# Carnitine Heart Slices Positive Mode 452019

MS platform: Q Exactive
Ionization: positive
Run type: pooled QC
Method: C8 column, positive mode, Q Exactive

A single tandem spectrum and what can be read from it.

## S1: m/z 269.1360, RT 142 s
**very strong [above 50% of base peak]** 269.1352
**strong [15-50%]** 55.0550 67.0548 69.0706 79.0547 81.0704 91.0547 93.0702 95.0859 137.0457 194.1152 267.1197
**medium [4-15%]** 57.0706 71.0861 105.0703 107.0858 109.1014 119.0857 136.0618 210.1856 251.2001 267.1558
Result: Ion formula probably C12H22NaO5+. Another ion of the same compound would help confirm this.
Annotated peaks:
  55.0550 = C4H7+
  57.0706 = C4H9+
  67.0548 = C5H7+
  69.0706 = C5H9+
  71.0861 = C5H11+
  79.0547 = C6H7+
  81.0704 = C6H9+
  91.0547 = C7H7+
  93.0702 = C7H9+
  95.0859 = C7H11+
  105.0703 = C8H9+
  107.0858 = C8H11+
  109.1014 = C8H13+
  119.0857 = C9H11+
  137.0457 = C4H9O5+
  269.1352 = C12H22NaO5+ (precursor)
